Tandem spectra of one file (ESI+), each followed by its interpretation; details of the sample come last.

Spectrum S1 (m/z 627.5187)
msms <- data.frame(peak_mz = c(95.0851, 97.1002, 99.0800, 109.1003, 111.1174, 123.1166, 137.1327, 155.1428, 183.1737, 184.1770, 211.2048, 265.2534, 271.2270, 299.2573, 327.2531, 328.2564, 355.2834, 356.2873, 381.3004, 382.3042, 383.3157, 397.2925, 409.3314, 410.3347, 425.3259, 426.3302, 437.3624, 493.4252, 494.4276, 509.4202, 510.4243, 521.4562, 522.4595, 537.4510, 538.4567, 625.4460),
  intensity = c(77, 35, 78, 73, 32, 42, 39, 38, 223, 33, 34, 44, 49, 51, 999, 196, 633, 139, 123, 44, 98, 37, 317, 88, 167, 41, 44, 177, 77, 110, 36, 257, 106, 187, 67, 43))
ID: Formula candidates: C37H71O7+ (76% of fragment height). If right, neutral C37H70O7, [M+H]+. If C37H71O7+: fragment formulas: 537.4510 C33H61O5+, 521.4562 C33H61O4+, 509.4202 C31H57O5+, 493.4252 C31H57O4+, 437.3624 C27H49O4+, 425.3259 C25H45O5+, 409.3314 C25H45O4+, 383.3157 C23H43O4+, 381.3004 C23H41O4+, 355.2834 C21H39O4+, 327.2531 C19H35O4+, 299.2573 C18H35O3+, 271.2270 C16H31O3+, 183.1737 C12H23O+, 123.1166 C9H15+, 109.1003 C8H13+, 99.0800 C6H11O+, 95.0851 C7H11+. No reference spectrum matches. Observed at 666 s.

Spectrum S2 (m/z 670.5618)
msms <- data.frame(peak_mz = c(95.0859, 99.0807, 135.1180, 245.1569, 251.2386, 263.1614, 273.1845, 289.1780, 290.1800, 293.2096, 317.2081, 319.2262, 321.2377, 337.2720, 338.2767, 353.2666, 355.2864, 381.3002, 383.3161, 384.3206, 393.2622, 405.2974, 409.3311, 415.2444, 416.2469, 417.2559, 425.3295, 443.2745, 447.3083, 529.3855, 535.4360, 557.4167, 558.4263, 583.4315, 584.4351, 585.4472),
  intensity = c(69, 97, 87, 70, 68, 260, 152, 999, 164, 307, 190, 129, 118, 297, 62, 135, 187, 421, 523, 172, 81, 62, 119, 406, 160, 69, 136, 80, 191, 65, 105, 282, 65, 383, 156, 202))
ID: Best ion formula, uncertain: C39H76NO7+. Observed at 668 s.

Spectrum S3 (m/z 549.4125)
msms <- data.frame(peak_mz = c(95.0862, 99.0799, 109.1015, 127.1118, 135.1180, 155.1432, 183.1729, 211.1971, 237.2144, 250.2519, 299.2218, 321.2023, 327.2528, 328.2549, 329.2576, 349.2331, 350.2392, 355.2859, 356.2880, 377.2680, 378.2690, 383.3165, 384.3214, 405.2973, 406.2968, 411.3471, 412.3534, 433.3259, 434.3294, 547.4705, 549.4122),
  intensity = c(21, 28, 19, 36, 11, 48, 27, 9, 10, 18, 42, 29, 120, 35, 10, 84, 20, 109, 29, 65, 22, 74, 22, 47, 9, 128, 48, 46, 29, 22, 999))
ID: Best ion formula, uncertain: C31H58NaO6+. Observed at 671 s.
Fragment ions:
  95.0862 C7H11+
  99.0799 C6H11O+
  109.1015 C8H13+
  127.1118 C8H15O+
  155.1432 C10H19O+
  299.2218 C17H31O4+
  321.2023 C17H30NaO4+
  327.2528 C19H35O4+
  349.2331 C19H34NaO4+
  405.2973 C23H42NaO4+
  411.3471 C25H47O4+
  549.4122 precursor

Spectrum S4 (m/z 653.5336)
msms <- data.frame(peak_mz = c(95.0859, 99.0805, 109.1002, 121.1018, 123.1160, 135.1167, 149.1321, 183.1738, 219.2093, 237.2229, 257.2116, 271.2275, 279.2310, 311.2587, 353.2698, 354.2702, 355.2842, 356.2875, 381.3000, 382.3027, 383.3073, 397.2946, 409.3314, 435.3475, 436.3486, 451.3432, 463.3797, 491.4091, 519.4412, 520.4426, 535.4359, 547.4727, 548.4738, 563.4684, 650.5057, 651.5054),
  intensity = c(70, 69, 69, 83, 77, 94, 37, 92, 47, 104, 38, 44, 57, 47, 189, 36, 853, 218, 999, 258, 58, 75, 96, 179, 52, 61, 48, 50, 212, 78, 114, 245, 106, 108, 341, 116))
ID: By mass alone: 135.1167 C10H15+, 99.0805 C6H11O+, 95.0859 C7H11+. Formula: undetermined. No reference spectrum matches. Observed at 671 s.

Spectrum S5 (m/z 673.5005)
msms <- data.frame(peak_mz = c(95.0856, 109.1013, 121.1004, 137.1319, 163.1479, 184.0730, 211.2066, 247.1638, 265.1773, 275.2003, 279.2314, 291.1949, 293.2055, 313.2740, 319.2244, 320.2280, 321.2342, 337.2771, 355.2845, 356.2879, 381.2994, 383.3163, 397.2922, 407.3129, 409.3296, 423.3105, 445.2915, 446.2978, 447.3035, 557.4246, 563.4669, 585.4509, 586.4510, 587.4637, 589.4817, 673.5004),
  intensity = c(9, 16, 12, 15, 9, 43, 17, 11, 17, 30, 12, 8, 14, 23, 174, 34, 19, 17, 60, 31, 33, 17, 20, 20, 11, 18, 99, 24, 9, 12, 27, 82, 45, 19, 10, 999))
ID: Best ion formula, uncertain: C39H70NaO7+. Observed at 674 s.
Fragment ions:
  95.0856 C7H11+
  109.1013 C8H13+
  121.1004 C9H13+
  137.1319 C10H17+
  163.1479 C12H19+
  184.0730 C9H12O4+•
  265.1773 C14H26NaO3+
  275.2003 C18H27O2+
  279.2314 C18H31O2+
  291.1949 C18H27O3+
  313.2740 C19H37O3+
  319.2244 C18H32NaO3+
  355.2845 C21H39O4+
  381.2994 C23H41O4+
  397.2922 C21H42NaO5+
  407.3129 C23H44NaO4+
  423.3105 C25H43O5+
  445.2915 C25H42NaO5+
  563.4669 C35H63O5+
  585.4509 C37H61O5+ loss of C2H9NaO2
  587.4637 C35H64NaO5+ loss of C4H6O2
  589.4817 C37H65O5+ loss of C2H5NaO2
  673.5004 precursor

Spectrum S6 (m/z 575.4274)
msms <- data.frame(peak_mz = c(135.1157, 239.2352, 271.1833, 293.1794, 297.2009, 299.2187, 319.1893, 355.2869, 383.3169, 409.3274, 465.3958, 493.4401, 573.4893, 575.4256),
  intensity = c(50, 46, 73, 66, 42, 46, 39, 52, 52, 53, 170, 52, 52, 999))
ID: Composition C33H60NaO6+; not identified further. This scan alone may not settle the call. Observed at 681 s.

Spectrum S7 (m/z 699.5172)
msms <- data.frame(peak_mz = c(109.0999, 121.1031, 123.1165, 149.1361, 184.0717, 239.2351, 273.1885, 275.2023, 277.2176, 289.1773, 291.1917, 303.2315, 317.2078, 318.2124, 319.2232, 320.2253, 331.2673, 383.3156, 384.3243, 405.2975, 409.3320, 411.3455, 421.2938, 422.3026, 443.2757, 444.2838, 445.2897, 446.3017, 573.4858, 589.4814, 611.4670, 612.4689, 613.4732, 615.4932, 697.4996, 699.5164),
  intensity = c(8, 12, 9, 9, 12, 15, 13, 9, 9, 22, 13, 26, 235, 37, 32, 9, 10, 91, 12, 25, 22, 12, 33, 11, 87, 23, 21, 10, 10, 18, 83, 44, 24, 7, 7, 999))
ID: Best ion formula, uncertain: C41H72NaO7+. (p = 0.69). Observed at 690 s.
Fragment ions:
  289.1773 C16H26NaO3+
  291.1917 C16H28NaO3+
  303.2315 C20H31O2+
  317.2078 C18H30NaO3+
  319.2232 C18H32NaO3+
  383.3156 C23H43O4+
  405.2975 C23H42NaO4+
  409.3320 C25H45O4+
  411.3455 C25H47O4+
  421.2938 C25H41O5+
  443.2757 C25H40NaO5+
  589.4814 C37H65O5+
  611.4670 C39H63O5+ loss of C2H9NaO2
  699.5164 precursor

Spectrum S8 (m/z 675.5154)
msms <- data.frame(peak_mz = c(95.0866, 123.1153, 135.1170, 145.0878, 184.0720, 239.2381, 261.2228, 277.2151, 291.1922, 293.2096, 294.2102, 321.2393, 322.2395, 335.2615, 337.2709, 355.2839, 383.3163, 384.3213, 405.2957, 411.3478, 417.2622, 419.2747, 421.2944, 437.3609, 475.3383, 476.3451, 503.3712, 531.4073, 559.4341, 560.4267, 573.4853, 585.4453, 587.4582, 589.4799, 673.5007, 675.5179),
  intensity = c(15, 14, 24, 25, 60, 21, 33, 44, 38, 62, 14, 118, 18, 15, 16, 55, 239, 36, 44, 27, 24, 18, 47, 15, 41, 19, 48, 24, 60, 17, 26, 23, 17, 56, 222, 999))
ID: Best ion formula, uncertain: C39H72NaO7+. This scan alone may not settle the call. (p = 0.82). Observed at 690 s.
Fragment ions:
  135.1170 C10H15+
  184.0720 C9H12O4+•
  277.2151 C18H29O2+
  291.1922 C16H28NaO3+
  293.2096 C18H29O3+
  321.2393 C18H34NaO3+
  337.2709 C19H38NaO3+
  355.2839 C21H39O4+
  405.2957 C23H42NaO4+
  419.2747 C23H40NaO5+
  421.2944 C25H41O5+
  475.3383 C27H48NaO5+
  503.3712 C29H52NaO5+
  559.4341 C33H60NaO5+
  675.5179 precursor

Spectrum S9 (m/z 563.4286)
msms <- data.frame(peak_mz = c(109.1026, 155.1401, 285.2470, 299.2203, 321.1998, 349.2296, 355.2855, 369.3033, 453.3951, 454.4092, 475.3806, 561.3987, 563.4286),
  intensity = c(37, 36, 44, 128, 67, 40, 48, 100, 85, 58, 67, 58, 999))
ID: Best ion formula, uncertain: C32H60NaO6+. Observed at 691 s.

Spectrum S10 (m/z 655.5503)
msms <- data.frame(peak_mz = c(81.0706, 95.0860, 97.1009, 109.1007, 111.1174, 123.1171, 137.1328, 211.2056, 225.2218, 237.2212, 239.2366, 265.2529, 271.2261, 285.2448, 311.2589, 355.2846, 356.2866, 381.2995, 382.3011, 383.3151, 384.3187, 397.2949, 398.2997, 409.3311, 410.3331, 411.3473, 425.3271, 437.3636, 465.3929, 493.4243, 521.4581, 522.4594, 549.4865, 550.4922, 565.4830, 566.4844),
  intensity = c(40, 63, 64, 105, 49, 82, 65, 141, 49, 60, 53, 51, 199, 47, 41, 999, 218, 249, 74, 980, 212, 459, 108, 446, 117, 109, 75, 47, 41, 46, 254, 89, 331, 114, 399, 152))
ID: Best ion formula, uncertain: C39H75O7+. Observed at 696 s.
Fragment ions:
  81.0706 C6H9+
  95.0860 C7H11+
  97.1009 C7H13+
  109.1007 C8H13+
  111.1174 C8H15+
  123.1171 C9H15+
  137.1328 C10H17+
  211.2056 C14H27O+
  225.2218 C15H29O+
  237.2212 C16H29O+
  239.2366 C16H31O+
  265.2529 C18H33O+
  271.2261 C16H31O3+
  355.2846 C21H39O4+
  381.2995 C23H41O4+
  383.3151 C23H43O4+
  397.2949 C23H41O5+
  409.3311 C25H45O4+
  411.3473 C25H47O4+
  465.3929 C29H53O4+
  493.4243 C31H57O4+
  549.4865 C35H65O4+
  565.4830 C35H65O5+ loss of C4H10O2

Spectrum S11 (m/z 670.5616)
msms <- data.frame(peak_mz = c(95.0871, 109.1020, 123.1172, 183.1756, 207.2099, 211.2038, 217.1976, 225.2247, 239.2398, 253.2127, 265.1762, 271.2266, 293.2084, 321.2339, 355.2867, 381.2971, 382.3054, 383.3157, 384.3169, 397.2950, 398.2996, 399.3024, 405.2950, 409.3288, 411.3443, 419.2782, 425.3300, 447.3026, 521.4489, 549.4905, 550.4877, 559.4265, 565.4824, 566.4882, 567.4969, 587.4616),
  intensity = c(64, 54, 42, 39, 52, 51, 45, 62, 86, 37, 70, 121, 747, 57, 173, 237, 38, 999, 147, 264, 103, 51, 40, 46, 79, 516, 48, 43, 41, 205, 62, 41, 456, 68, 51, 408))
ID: Best ion formula, uncertain: C39H76NO7+. (p = 0.69). Observed at 699 s.
Fragment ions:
  123.1172 C9H15+
  207.2099 C15H27+
  271.2266 C16H31O3+
  355.2867 C24H37NO+•
  383.3157 C23H43O4+
  397.2950 C23H41O5+
  549.4905 C38H63NO+•
  565.4824 C35H65O5+
  567.4969 C35H67O5+

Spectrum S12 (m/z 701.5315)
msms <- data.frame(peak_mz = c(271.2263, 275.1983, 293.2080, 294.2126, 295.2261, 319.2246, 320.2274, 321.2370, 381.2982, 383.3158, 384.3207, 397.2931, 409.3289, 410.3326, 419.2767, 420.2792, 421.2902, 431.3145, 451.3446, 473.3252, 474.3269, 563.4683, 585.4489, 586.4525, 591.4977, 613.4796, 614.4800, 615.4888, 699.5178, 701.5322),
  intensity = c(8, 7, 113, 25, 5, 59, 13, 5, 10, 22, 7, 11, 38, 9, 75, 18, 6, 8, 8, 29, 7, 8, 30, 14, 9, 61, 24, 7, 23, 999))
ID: Best ion formula, uncertain: C41H74NaO7+. Observed at 699 s.
Fragment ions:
  271.2263 C16H31O3+
  275.1983 C16H28NaO2+
  293.2080 C16H30NaO3+
  295.2261 C18H31O3+
  319.2246 C18H32NaO3+
  381.2982 C23H41O4+
  383.3158 C23H43O4+
  409.3289 C23H46NaO4+
  419.2767 C23H40NaO5+
  421.2902 C23H42NaO5+
  431.3145 C27H43O4+
  585.4489 C35H62NaO5+
  591.4977 C37H67O5+
  701.5322 precursor

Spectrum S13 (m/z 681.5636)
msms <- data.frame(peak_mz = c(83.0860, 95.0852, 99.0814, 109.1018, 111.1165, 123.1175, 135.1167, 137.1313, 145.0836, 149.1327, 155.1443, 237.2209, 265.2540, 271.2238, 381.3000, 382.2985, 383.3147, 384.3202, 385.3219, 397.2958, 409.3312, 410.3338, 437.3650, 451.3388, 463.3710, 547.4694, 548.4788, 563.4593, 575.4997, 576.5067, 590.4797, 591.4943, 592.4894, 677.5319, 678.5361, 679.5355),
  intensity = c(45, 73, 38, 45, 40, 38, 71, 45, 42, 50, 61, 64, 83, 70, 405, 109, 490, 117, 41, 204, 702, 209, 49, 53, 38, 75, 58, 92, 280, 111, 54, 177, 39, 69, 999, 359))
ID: By mass alone: 135.1167 C10H15+, 95.0852 C7H11+. Formula: undetermined. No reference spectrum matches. Observed at 700 s.

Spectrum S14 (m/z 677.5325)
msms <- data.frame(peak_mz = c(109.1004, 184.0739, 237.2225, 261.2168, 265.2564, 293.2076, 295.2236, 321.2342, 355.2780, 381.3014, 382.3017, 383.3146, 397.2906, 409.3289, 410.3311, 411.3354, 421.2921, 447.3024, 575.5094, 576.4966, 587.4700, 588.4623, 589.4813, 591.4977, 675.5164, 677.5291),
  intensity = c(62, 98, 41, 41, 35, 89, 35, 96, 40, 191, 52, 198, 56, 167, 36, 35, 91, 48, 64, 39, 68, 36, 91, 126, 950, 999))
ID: Best ion formula, uncertain: C39H74NaO7+. This ion alone may not settle the call. Observed at 701 s.

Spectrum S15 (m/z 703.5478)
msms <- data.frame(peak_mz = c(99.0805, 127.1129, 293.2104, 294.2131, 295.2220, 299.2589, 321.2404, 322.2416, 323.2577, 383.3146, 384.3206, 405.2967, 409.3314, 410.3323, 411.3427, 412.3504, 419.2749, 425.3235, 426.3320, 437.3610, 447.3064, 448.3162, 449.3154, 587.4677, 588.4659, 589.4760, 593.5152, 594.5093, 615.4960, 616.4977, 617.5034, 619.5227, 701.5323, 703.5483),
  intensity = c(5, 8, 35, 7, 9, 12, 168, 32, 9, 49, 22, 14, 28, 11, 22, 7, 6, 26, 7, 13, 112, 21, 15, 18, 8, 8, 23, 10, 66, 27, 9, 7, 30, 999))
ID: Best ion formula, uncertain: C41H76NaO7+. Observed at 730 s.
Fragment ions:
  293.2104 C18H29O3+
  321.2404 C18H34NaO3+
  323.2577 C20H35O3+
  383.3146 C23H43O4+
  405.2967 C23H42NaO4+
  409.3314 C25H45O4+
  411.3427 C23H48NaO4+
  425.3235 C23H46NaO5+
  437.3610 C27H49O4+
  447.3064 C25H44NaO5+
  703.5483 precursor

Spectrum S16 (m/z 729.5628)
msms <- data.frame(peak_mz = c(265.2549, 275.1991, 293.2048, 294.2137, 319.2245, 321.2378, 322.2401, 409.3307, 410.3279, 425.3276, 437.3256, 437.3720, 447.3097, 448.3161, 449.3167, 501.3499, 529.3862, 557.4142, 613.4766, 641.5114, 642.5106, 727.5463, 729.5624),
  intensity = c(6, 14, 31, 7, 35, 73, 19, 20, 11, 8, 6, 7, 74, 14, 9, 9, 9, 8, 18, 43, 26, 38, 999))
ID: Best ion formula, uncertain: C43H78NaO7+. Observed at 730 s.

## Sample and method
Source given for the study: food metagenome
Acquired on: maXis
Study design: A broad survey of food and beverage samples (plant, animal, fungal, complex foods and drinks) profiled by untargeted LC-MS/MS after a standard ethanol extraction. The design is a reference catalogue of many food types rather than a controlled intervention.
Method: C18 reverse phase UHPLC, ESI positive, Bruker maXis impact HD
Food category: beverage_nonalcoholic
Setting: liquid
Extract: ethanol-water (9:1)
Material: beverage
Dataset: GFOP - Food - Beverage - Data set 1
